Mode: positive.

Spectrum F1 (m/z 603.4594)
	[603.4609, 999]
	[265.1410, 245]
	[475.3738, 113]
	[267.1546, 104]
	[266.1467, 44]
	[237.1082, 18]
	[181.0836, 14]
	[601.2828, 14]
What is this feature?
Best ion formula, uncertain: C35H64NaO6+. A better scan would help confirm this. Confidence 0.71. Eluted at 7.8 min.
Peak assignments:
  181.0836: C8H14NaO3+
  237.1082: C11H18NaO4+
  265.1410: C13H22NaO4+
  475.3738: C28H52NaO4+
  603.4609: C35H64NaO6+ (precursor)

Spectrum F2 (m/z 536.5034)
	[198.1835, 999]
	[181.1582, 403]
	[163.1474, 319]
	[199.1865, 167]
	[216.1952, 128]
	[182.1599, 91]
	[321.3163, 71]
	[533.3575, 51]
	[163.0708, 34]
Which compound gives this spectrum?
Best ion formula, uncertain: C34H66NO3+. Eluted at 8.0 min.

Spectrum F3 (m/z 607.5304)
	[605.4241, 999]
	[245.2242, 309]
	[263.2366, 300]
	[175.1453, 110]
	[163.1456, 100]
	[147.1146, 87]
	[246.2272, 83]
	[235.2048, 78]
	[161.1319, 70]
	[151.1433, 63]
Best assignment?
Best ion formula, uncertain: C38H71O5+. Some main peaks are unassigned, so the spectrum may be mixed. Eluted at 7.4 min.

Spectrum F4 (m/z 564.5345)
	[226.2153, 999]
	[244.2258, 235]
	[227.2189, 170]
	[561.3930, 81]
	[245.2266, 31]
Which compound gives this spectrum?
C36H70NO3+; most likely C36H69NO3 as [M+H]+. No structure assigned. Confidence 0.79. Eluted at 8.1 min.
Candidates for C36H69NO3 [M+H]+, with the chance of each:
  CCCCCCCCC=CCCCCCCCCCCCC(=O)NCCCCCCCCCCCCCC(=O)O (in silico) (7%)
  CCCCCCCCC=CCCCCCCCCCCCC(=O)OCCCCCCCCC(=O)NCCCCC (in silico) (3%)
  none of these (90%)
Peak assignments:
  226.2153: C14H28NO+
  244.2258: C14H30NO2+

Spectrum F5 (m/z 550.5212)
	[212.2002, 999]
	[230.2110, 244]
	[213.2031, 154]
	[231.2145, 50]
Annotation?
Best ion formula, uncertain: C35H68NO3+. Confidence 0.73. Eluted at 7.8 min.
Peak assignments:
  212.2002: C13H26NO+
  230.2110: C13H28NO2+

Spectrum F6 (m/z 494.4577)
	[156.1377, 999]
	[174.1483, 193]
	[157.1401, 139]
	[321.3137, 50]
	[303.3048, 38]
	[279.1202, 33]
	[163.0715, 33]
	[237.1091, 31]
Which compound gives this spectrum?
Best ion formula, uncertain: C31H60NO3+. Confidence 0.74. Eluted at 7.2 min.
Peak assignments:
  156.1377: C9H18NO+
  174.1483: C9H20NO2+
  321.3137: C22H41O+

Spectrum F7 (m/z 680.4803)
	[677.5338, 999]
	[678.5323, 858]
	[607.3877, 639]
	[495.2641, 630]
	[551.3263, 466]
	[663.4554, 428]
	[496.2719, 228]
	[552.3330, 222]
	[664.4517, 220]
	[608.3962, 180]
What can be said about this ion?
Best ion formula, uncertain: C42H67NO4P+. Confidence 0.89. Eluted at 7.8 min.
Peak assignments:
  495.2641: C30H40O4P+
  496.2719: C30H41O4P+•
  551.3263: C34H48O4P+
  552.3330: C34H49O4P+•
  607.3877: C38H56O4P+ loss of C4H11N
  608.3962: C38H57O4P+•
  663.4554: C42H64O4P+ loss of NH3

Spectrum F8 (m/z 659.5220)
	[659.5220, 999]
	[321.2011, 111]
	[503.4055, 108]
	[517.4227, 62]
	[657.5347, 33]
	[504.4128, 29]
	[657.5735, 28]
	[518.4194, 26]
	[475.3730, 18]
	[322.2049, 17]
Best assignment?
Best ion formula, uncertain: C39H72NaO6+. A better scan would help confirm this. Confidence 0.71. Eluted at 8.3 min.
Peak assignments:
  475.3730: C28H52NaO4+
  503.4055: C30H56NaO4+
  659.5220: C39H72NaO6+ (precursor)

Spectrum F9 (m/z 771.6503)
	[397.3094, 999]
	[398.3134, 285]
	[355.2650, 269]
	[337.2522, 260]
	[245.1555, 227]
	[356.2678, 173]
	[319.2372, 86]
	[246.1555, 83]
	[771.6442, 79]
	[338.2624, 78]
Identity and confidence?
Best ion formula, uncertain: C49H87O6+. Confidence 0.80. Eluted at 8.7 min.
Peak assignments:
  337.2522: C24H33O+
  397.3094: C27H41O2+
  771.6442: C49H87O6+ (precursor)

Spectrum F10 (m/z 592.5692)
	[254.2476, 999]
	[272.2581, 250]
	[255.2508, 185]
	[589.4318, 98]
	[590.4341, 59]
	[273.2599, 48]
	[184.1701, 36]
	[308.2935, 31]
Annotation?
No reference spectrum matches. Formula candidates: C38H74NO3+ (score 0.95, explains 52%). Top candidate: [M+H]+ of C38H73NO3. Assuming C38H74NO3+: peaks explained: 272.2581 C16H34NO2+, 254.2476 C16H32NO+. Eluted at 8.8 min.

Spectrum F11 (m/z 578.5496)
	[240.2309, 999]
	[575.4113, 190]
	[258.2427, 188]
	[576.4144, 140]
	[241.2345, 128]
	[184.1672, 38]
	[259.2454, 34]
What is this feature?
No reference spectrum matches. Formula candidates: C37H72NO3+ (score 0.56, explains 42%). Top candidate: [M+H]+ of C37H71NO3. Assuming C37H72NO3+: assigned ions: 258.2427 C15H32NO2+, 240.2309 C15H30NO+. Eluted at 8.4 min.

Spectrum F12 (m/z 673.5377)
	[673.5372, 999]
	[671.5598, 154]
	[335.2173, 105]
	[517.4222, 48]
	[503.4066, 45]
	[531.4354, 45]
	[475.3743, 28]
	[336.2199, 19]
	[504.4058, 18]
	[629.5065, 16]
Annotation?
Best ion formula, uncertain: C40H74NaO6+. A better scan would help confirm this. Confidence 0.74. Eluted at 8.6 min.
Peak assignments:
  335.2173: C18H32NaO4+
  475.3743: C28H52NaO4+
  531.4354: C32H60NaO4+
  673.5372: C40H74NaO6+ (precursor)

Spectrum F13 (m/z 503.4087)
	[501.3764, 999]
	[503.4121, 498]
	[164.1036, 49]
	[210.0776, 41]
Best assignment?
Best ion formula, uncertain: C30H56NaO4+. A better scan would help confirm this. Eluted at 7.2 min.

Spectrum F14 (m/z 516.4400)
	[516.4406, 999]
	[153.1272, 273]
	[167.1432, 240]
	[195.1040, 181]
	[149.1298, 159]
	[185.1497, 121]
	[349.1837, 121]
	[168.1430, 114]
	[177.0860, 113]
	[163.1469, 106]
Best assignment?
Best ion formula, uncertain: C31H59NNaO3+. This ion alone may not settle the call. Confidence 0.73. Eluted at 7.2 min.
Peak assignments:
  153.1272: C10H17O+
  163.1469: C12H19+
  167.1432: C11H19O+
  516.4406: C31H59NNaO3+ (precursor)

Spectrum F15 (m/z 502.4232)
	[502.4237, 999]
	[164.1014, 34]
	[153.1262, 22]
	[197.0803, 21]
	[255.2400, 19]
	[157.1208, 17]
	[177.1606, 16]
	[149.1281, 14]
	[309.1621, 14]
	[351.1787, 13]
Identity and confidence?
Best ion formula, uncertain: C30H57NNaO3+. This ion alone may not settle the call. Eluted at 7.0 min.

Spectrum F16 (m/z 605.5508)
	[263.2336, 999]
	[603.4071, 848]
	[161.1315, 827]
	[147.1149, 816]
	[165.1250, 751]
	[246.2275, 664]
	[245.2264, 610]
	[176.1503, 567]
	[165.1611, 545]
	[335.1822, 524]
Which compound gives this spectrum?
Best ion formula, uncertain: C39H73O4+. Eluted at 9.7 min.

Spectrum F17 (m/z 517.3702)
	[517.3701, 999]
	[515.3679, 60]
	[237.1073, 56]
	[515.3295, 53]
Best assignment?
Likely siloxane background ion. A better scan would help confirm this. Confidence 0.93. Eluted at 8.5 min.

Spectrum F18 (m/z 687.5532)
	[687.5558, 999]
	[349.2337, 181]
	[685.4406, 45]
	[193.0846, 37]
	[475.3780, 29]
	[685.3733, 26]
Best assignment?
Best ion formula, uncertain: C41H76NaO6+. Eluted at 9.6 min.
Peak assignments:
  193.0846: C11H13O3+
  349.2337: C19H34NaO4+
  475.3780: C30H51O4+
  687.5558: C41H76NaO6+ (precursor)

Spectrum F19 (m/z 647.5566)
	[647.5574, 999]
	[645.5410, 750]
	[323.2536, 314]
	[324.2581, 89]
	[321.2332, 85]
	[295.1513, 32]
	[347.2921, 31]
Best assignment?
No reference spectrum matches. Formula candidates: C38H80O3PS+ (score 0.12, explains 93%). Eluted at 8.3 min.

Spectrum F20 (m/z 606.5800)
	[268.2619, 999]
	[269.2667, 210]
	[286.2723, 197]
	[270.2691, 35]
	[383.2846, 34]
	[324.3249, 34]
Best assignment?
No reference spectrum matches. Formula candidates: C39H76NO3+ (score 0.31, explains 51%). Eluted at 9.2 min.

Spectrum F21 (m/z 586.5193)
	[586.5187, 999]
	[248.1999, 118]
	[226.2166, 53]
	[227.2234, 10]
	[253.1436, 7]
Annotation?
C36H69NNaO3+; most likely C36H69NO3 as [M+Na]+. No structure assigned. This ion alone may not settle the call. Confidence 0.72. Eluted at 8.9 min.
Peak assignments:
  226.2166: C14H28NO+
  248.1999: C16H26NO+
  586.5187: C36H69NNaO3+ (precursor)

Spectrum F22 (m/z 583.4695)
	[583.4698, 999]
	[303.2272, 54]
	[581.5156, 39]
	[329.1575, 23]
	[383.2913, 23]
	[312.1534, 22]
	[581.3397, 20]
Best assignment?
Best ion formula, uncertain: C36H64NaO4+. Eluted at 8.3 min.

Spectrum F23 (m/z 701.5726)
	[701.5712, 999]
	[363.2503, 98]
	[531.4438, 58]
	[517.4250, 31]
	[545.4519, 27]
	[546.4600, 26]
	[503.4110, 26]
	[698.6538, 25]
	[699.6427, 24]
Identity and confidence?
Best ion formula, uncertain: C42H78NaO6+. Eluted at 9.4 min.
Peak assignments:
  363.2503: C20H36NaO4+
  503.4110: C32H55O4+
  517.4250: C33H57O4+
  545.4519: C33H62NaO4+
  701.5712: C42H78NaO6+ (precursor)

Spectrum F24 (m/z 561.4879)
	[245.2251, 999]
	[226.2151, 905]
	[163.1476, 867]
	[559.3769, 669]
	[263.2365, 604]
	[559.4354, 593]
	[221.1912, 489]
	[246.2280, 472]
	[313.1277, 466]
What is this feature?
Composition C36H65O4+; not identified further. Eluted at 8.4 min.

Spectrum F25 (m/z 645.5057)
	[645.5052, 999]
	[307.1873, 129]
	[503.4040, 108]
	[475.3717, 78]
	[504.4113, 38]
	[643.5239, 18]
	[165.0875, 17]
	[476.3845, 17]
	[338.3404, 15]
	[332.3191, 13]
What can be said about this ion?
Best ion formula, uncertain: C38H70NaO6+. A better scan would help confirm this. Confidence 0.78. Eluted at 8.0 min.
Peak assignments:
  165.0875: C8H14NaO2+
  307.1873: C16H28NaO4+
  503.4040: C30H56NaO4+
  645.5052: C38H70NaO6+ (precursor)

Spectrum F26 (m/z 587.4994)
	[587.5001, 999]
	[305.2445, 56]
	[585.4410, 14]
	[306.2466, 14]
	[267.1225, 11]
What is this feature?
Best ion formula, uncertain: C36H68NaO4+. Confidence 0.81. Eluted at 9.7 min.
Peak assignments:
  305.2445: C18H34NaO2+
  587.5001: C36H68NaO4+ (precursor)

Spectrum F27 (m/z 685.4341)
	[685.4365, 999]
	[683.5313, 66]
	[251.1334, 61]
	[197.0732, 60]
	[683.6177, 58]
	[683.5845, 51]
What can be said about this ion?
Best ion formula, uncertain: C42H63NaO4P+. This ion alone may not settle the call. Eluted at 7.8 min.

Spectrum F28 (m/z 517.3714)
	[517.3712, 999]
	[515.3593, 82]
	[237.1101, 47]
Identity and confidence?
Likely siloxane background ion. A better scan would help confirm this. Confidence 0.93. Eluted at 8.5 min.

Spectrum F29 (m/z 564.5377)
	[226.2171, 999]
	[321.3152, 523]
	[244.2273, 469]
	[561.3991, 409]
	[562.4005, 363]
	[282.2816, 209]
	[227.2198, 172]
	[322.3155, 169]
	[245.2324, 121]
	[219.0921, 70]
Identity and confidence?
C36H70NO3+; most likely C36H69NO3 as [M+H]+. No structure assigned. Confidence 0.77. Eluted at 8.9 min.
Candidates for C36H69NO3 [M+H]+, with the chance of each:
  CCCCCCCCC=CCCCCCCCCCCCC(=O)NCCCCCCCCCCCCCC(=O)O (in silico) (7%)
  CCCCCCCCC=CCCCCCCCCCCCC(=O)OCCCCCCCCC(=O)NCCCCC (in silico) (3%)
  none of these (90%)
Peak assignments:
  226.2171: C14H28NO+
  244.2273: C14H30NO2+
  321.3152: C22H41O+

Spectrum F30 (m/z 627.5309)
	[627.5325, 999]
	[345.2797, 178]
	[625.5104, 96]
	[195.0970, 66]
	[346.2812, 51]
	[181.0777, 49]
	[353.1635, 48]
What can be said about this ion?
Best ion formula, uncertain: C39H72NaO4+. A better scan would help confirm this. Eluted at 9.7 min.

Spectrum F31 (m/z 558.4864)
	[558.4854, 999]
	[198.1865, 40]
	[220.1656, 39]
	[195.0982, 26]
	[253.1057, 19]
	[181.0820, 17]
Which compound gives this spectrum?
Best ion formula, uncertain: C34H65NNaO3+. This ion alone may not settle the call. Eluted at 8.0 min.

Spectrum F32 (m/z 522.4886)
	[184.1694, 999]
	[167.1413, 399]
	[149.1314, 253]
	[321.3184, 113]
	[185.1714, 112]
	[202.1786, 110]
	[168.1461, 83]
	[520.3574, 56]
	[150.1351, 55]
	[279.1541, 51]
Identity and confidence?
C33H64NO3+; most likely C33H63NO3 as [M+H]+. No structure assigned. Confidence 0.79. Eluted at 7.7 min.
Peak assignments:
  149.1314: C11H17+
  184.1694: C11H22NO+

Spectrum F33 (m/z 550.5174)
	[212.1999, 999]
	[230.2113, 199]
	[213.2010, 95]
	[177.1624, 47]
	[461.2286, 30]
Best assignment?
C35H68NO3+; most likely C35H67NO3 as [M+H]+. No structure assigned. Confidence 0.73. Eluted at 8.5 min.
Peak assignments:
  212.1999: C13H26NO+
  230.2113: C13H28NO2+

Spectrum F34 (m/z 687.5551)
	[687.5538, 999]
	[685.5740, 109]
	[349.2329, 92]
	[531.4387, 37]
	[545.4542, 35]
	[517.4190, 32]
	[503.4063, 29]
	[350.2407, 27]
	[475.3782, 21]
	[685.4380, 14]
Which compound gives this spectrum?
Best ion formula, uncertain: C41H76NaO6+. A better scan would help confirm this. Confidence 0.70. Eluted at 9.0 min.
Peak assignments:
  349.2329: C19H34NaO4+
  475.3782: C30H51O4+
  687.5538: C41H76NaO6+ (precursor)

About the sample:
Mass spectrometer: maXis
Study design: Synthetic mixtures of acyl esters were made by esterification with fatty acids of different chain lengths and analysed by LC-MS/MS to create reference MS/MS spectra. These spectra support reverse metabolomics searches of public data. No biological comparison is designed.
Preparation in this study: Chemically synthesized acyl ester mixtures; LC-MS/MS on Bruker maXis HD Q-ToF, Kinetex polar C18 column, water/acetonitrile with 0.1% formic acid gradient, positive mode.
Sample: material: synthetic acyl ester mixture with fatty acid C22:1; run type: standard; method: LC-MS/MS, maXis Q-ToF, positive mode
Dataset: Synthetic mixtures of acyl esters
Repository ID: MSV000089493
